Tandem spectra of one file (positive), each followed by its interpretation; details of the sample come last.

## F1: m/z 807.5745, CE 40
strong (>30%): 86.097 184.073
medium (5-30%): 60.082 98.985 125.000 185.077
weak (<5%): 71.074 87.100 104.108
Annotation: Likely the lipid PC 38:6 (C46H80NO8P, [M+H]+). The selected precursor is its M+1 isotope peak. Eluted at 6.4 min.

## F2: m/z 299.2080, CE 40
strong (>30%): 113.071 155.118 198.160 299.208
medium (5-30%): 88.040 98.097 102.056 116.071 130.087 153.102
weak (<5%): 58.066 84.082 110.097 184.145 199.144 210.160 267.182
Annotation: Small ions: 116.071 C5H10NO2+, 113.071 C5H9N2O+, 102.056 C4H8NO2+, 98.097 C6H12N+, 88.040 C3H6NO2+. Eluted at 0.6 min.

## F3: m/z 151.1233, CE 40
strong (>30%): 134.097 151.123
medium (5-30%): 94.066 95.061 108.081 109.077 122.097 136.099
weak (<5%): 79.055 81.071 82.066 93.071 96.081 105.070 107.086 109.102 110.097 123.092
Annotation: Losses from the precursor: C2H4 to 123.092, C3H6 to 109.077, C4H8 to 95.061. Likely formula C9H14N2 ([M+H]+, ion C9H15N2+). Eluted at 5.2 min.

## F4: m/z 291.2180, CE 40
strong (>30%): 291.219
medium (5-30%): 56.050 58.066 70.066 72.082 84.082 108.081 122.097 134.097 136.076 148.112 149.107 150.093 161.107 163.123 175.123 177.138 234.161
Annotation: Small ions: 150.093 C9H12NO+, 108.081 C7H10N+, 84.082 C5H10N+, 72.082 C4H10N+, 70.066 C4H8N+. Often a marker: 84.082 (lysine or pipecolate immonium), 70.066 (proline immonium); isomers are possible. The spectrum may be mixed. Eluted at 7.5 min.

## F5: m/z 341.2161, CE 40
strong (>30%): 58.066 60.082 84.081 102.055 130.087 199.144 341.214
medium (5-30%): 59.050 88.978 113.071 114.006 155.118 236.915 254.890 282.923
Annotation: Small ions: 130.087 C6H12NO2+, 113.071 C5H9N2O+, 102.055 C4H8NO2+, 84.081 C5H10N+, 60.082 C3H10N+, 59.050 C3H7O+. Often a marker: 84.081 (lysine or pipecolate immonium); isomers are possible. Eluted at 0.6 min.

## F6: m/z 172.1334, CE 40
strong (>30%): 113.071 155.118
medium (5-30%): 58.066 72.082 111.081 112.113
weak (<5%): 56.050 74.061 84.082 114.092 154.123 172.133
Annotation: Ion formula probably C9H18NO2+. Some main peaks are unassigned, so the spectrum may be mixed. The spectrum may be mixed. Eluted at 0.6 min.

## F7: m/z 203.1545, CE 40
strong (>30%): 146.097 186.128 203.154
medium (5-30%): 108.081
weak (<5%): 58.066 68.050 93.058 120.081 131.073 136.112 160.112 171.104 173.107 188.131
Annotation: Losses from the precursor: NH3 to 186.128. Composition C13H19N2+; not identified further. Eluted at 0.3 min.

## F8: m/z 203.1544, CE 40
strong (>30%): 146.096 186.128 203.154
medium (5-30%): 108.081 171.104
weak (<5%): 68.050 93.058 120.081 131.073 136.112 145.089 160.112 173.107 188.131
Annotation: Losses from the precursor: NH3 to 186.128. Ion formula probably C13H19N2+. Another ion of the same compound would help confirm this. Eluted at 6.8 min.

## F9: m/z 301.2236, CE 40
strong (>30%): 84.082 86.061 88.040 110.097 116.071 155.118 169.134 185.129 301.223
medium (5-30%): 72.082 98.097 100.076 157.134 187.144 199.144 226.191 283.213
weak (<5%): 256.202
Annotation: Small ions: 157.134 C8H17N2O+, 116.071 C5H10NO2+, 110.097 C7H12N+, 100.076 C5H10NO+, 98.097 C6H12N+, 88.040 C3H6NO2+, 86.061 C4H8NO+, 84.082 C5H10N+. Often a marker: 84.082 (lysine or pipecolate immonium); isomers are possible. Eluted at 0.6 min.

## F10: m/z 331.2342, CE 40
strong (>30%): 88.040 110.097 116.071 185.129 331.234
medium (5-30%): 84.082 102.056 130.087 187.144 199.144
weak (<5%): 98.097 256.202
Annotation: Small ions: 130.087 C6H12NO2+, 116.071 C5H10NO2+, 110.097 C7H12N+, 102.056 C4H8NO2+, 88.040 C3H6NO2+, 84.082 C5H10N+. Often a marker: 84.082 (lysine or pipecolate immonium); isomers are possible. Eluted at 0.6 min.

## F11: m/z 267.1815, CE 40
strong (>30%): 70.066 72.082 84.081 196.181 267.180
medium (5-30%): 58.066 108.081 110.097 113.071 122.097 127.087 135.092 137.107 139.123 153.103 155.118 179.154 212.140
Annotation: Small ions: 153.103 C8H13N2O+, 113.071 C5H9N2O+, 110.097 C7H12N+, 108.081 C7H10N+, 84.081 C5H10N+, 72.082 C4H10N+, 70.066 C4H8N+. Often a marker: 84.081 (lysine or pipecolate immonium), 70.066 (proline immonium); isomers are possible. The spectrum may be mixed. Eluted at 0.6 min.

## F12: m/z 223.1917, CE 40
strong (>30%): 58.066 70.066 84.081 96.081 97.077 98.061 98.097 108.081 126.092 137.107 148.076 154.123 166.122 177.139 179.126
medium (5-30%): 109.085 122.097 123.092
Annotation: Ion formula probably C12H23N4+. Another ion of the same compound would help confirm this. The spectrum may be mixed. Eluted at 5.1 min.

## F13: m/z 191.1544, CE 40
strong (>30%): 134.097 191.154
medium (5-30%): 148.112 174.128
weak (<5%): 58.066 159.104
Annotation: Losses from the precursor: NH3 to 174.128. Ion formula probably C12H19N2+. Another ion of the same compound would help confirm this. Eluted at 6.8 min.

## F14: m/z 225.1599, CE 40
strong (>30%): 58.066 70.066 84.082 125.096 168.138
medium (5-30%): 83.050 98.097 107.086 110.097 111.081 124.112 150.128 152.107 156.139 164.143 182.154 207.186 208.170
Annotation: Ion formula probably C12H21N2O2+. Another ion of the same compound would help confirm this. The spectrum may be mixed. Eluted at 0.2 min.

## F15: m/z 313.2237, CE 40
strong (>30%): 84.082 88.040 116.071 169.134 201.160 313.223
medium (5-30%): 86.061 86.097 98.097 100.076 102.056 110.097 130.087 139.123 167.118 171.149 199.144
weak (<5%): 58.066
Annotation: Small ions: 130.087 C6H12NO2+, 116.071 C5H10NO2+, 110.097 C7H12N+, 102.056 C4H8NO2+, 100.076 C5H10NO+, 88.040 C3H6NO2+, 86.097 C5H12N+, 84.082 C5H10N+. Often a marker: 86.097 (leucine or isoleucine immonium), 84.082 (lysine or pipecolate immonium); isomers are possible. Eluted at 0.6 min.

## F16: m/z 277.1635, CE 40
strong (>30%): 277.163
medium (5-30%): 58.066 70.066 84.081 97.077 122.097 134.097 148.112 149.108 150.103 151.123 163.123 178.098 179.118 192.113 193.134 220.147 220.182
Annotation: Small ions: 149.108 C9H13N2+, 97.077 C5H9N2+, 84.081 C5H10N+, 70.066 C4H8N+, 58.066 C3H8N+. Often a marker: 84.081 (lysine or pipecolate immonium), 70.066 (proline immonium); isomers are possible. Eluted at 0.6 min.

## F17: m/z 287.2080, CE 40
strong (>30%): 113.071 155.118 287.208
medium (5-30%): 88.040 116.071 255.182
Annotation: Small ions: 116.071 C5H10NO2+, 113.071 C5H9N2O+, 88.040 C3H6NO2+. Eluted at 0.6 min.

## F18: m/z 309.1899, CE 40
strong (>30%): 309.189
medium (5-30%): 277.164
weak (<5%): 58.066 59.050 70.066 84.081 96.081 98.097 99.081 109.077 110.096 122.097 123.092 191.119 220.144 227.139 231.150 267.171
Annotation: Losses from the precursor: CH4O to 277.164. Small ions: 109.077 C6H9N2+, 99.081 C6H11O+, 98.097 C6H12N+, 96.081 C6H10N+, 84.081 C5H10N+, 70.066 C4H8N+, 58.066 C3H8N+. Eluted at 0.6 min.

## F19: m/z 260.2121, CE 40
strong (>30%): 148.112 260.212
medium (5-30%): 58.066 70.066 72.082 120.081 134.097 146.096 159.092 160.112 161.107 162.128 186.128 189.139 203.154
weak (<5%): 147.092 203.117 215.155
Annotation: Ion formula probably C16H26N3+. Another ion of the same compound would help confirm this. Eluted at 5.1 min.

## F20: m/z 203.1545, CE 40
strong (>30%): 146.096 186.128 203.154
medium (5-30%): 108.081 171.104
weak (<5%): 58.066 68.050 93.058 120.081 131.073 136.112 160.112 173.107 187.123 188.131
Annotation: Losses from the precursor: NH3 to 186.128. Ion formula probably C13H19N2+. Another ion of the same compound would help confirm this. Eluted at 2.0 min.

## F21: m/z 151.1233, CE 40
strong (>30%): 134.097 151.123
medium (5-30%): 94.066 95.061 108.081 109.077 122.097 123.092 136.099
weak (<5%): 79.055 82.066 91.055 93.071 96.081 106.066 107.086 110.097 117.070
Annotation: Losses from the precursor: C2H4 to 123.092, C3H6 to 109.077, C4H8 to 95.061. Likely formula C9H14N2 ([M+H]+, ion C9H15N2+). Eluted at 1.8 min.

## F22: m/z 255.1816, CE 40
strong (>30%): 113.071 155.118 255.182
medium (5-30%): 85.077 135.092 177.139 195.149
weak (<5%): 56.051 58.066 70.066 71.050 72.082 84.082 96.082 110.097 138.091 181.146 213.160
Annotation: Ion formula probably C12H23N4O2+. Another ion of the same compound would help confirm this. The spectrum may be mixed. Eluted at 0.7 min.

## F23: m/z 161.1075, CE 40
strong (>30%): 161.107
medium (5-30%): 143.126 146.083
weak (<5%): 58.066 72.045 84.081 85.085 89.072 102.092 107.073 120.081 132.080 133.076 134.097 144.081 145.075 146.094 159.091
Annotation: Losses from the precursor: NH3 to 144.081, C2H4 to 133.076. Ion formula probably C10H13N2+. This spectrum alone may not be enough to confirm it. Eluted at 3.8 min.

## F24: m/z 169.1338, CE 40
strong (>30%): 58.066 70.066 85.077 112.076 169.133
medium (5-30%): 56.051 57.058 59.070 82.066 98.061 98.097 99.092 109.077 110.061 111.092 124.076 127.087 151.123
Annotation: Losses from the precursor: H2O to 151.123, C2H7N to 124.076. Small ions: 124.076 C7H10NO+, 112.076 C6H10NO+, 111.092 C6H11N2+, 99.092 C5H11N2+, 98.097 C6H12N+, 98.061 C5H8NO+, 85.077 C4H9N2+, 70.066 C4H8N+. Often a marker: 70.066 (proline immonium); isomers are possible. Eluted at 6.1 min.

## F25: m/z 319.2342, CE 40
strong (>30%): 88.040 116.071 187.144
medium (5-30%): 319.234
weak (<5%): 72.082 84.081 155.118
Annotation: Likely formula C14H30N4O4 ([M+H]+, ion C14H31N4O4+). Eluted at 0.6 min.
Ranked candidates for C14H30N4O4 [M+H]+: COC(=O)NCCCNCCCCNCCCNC(=O)OC (in silico) 0.12; none of these 0.88

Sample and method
Source: Mus musculus
Instrument: Thermo Q Exactive Plus Orbitrap
Study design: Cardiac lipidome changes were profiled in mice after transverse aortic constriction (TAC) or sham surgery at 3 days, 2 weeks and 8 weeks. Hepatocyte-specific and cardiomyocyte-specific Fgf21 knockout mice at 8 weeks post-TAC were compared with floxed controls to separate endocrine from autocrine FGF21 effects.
This injection: time: 8 weeks post-surgery; treatment: transverse aortic constriction; genotype: cardiomyocyte-specific Fgf21 knockout (aMHC-Cre); method: positive ion mode, reversed phase C18; material: heart
Project: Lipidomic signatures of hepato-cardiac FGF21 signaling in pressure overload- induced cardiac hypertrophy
